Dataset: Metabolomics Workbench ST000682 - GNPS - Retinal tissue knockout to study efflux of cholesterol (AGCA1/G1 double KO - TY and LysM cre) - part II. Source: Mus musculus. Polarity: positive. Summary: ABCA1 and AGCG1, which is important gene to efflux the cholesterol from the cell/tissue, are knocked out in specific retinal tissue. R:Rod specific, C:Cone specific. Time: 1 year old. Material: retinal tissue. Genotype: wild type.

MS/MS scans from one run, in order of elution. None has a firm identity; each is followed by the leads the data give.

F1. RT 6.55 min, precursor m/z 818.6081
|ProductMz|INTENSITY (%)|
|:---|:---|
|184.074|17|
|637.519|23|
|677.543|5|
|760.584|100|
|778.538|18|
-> Ion formula probably C48H85NO7P+. This scan alone may not settle the call.

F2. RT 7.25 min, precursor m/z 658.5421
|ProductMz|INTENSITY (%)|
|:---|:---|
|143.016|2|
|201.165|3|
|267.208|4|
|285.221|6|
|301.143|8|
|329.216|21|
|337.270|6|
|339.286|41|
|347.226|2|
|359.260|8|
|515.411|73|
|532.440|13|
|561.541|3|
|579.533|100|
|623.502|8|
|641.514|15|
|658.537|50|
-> Ion formula probably C41H72NO5+.

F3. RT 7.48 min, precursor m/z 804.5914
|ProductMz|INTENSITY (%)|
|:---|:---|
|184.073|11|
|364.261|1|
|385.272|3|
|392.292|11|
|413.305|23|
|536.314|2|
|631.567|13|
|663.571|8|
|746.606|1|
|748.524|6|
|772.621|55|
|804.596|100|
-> Ion formula probably C47H83NO7P+. This scan alone may not settle the call.
Fragment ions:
  184.073 C5H15NO4P+
  385.272 C18H42O6P+
  392.292 C20H43NO4P+
  631.567 C41H75O4+
  663.571 C45H75O3+
  748.524 C43H75NO7P+ (C4H8 lost)
  804.596 C47H83NO7P+ precursor

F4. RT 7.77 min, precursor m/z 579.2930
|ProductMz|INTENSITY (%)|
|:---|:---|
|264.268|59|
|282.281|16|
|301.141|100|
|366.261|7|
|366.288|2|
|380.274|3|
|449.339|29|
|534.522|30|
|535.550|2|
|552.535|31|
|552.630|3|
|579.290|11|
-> Composition C32H44NaO8+; not identified further. This scan alone may not settle the call. Much of the strong signal is not assigned to this ion.

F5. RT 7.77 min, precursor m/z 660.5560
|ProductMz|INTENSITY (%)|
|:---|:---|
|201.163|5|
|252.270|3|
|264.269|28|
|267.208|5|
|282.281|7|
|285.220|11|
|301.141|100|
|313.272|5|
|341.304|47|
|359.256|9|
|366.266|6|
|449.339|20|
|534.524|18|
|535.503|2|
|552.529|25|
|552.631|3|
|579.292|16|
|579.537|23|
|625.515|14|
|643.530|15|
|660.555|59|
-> Composition C41H74NO5+; not identified further. Likely class: Glycerolipids.
Fragment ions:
  201.163 C15H21+
  264.269 C18H34N+
  282.281 C18H36NO+
  285.220 C20H29O+
  341.304 C21H41O3+
  366.266 C21H36NO4+
  534.524 C35H68NO2+
  552.529 C39H68O+•
  579.537 C37H71O4+ (C4H3NO lost)
  643.530 C41H71O5+ (NH3 lost)
  660.555 C41H74NO5+ precursor

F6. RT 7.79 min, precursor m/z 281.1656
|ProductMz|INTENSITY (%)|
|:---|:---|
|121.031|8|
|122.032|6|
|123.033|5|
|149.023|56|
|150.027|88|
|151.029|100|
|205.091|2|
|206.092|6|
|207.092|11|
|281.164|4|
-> Ion formula probably C16H23O4+. The selected precursor is its M+2 isotope peak.

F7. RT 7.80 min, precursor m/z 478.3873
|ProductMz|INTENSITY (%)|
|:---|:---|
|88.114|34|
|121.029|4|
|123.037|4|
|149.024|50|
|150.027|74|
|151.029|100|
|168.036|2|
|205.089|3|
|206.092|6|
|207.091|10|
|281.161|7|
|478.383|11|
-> Ion formula probably C29H52NO4+. This scan alone may not settle the call. Much of the strong signal is not assigned to this ion.

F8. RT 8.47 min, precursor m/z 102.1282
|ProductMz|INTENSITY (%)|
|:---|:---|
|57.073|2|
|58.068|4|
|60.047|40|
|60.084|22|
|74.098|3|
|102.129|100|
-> Ion formula probably C6H16N+.

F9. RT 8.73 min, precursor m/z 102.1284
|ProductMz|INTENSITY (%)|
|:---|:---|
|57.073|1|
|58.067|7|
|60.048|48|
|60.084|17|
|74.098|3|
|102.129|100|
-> Ion formula probably C6H16N+.

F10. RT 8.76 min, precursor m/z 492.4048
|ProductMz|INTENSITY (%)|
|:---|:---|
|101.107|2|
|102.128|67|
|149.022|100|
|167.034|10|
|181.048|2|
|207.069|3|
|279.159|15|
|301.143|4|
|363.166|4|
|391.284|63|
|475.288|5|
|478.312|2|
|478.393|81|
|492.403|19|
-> Ion formula probably C30H54NO4+. This scan alone may not settle the call.

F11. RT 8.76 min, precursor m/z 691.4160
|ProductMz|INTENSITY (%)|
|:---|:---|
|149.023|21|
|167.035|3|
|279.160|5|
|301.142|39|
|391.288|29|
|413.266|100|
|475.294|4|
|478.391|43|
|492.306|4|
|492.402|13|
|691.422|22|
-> C40H60NaO8+; most likely C40H60O8 as [M+Na]+. No structure assigned. Likely class: Benzene and substituted derivatives.
Fragment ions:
  149.023 C8H5O3+
  279.160 C16H23O4+
  413.266 C24H38NaO4+
  691.422 C40H60NaO8+ precursor

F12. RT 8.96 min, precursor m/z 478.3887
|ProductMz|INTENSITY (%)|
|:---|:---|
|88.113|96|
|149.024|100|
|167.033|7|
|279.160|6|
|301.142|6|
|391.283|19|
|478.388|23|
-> Ion formula probably C29H52NO4+.
Fragment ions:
  88.113 C5H14N+
  149.024 C8H5O3+
  279.160 C16H23O4+
  391.283 C24H39O4+ (C5H13N lost)
  478.388 C29H52NO4+ precursor

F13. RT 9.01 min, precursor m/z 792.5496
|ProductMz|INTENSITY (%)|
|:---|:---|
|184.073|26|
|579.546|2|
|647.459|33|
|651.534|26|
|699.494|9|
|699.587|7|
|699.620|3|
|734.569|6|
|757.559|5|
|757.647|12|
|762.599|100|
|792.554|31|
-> Ion formula probably C45H79NO8P+. This scan alone may not settle the call.

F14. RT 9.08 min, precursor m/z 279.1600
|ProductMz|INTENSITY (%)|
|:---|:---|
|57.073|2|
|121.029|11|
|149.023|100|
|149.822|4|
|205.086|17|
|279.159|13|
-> C16H23O4+; most likely C16H22O4 as [M+H]+. No structure assigned. Likely class: Benzene and substituted derivatives.
Fragment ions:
  121.029 C7H5O2+
  149.023 C8H5O3+
  205.086 C12H13O3+ (C4H10O lost)
  279.159 C16H23O4+ precursor
Chance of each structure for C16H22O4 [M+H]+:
  Octyl hydrogen phthalate, CCCCCCCCOC(=O)c1ccccc1C(=O)O: 0.30
  Dibutyl phthalate, CCCCOC(=O)c1ccccc1C(=O)OCCCC: 0.17
  Diisobutyl phthalate, CC(C)COC(=O)c1ccccc1C(=O)OCC(C)C: 0.04
  not listed: 0.49

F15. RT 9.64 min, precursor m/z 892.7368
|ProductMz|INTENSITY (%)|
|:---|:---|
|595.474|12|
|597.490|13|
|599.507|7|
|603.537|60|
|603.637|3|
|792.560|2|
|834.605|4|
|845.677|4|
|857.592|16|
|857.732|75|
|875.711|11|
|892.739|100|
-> Ion formula probably C57H98NO6+. Likely class: Glycerolipids.
Fragment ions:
  595.474 C39H63O4+
  597.490 C39H65O4+
  603.537 C39H71O4+
  875.711 C57H95O6+ (NH3 lost)
  892.739 C57H98NO6+ precursor

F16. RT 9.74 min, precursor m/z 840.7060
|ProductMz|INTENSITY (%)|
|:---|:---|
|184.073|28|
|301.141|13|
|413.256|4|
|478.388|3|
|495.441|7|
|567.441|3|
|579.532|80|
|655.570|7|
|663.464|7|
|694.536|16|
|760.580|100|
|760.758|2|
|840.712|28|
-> Composition C53H94NO6+; not identified further. This scan alone may not settle the call.

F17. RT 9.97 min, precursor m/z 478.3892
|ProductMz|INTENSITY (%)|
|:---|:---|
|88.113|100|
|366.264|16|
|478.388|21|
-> Ion formula probably C29H52NO4+. This scan alone may not settle the call.

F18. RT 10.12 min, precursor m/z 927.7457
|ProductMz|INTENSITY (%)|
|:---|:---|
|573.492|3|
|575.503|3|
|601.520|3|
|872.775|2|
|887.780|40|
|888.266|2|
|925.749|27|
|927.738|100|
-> Ion formula probably C59H100NaO6+. This ion alone may not settle the call.

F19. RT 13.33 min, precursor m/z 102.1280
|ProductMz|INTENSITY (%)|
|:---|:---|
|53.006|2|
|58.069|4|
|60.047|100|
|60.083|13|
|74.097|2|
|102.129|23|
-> Ion formula probably C6H16N+. Much of the strong signal is not assigned to this ion.
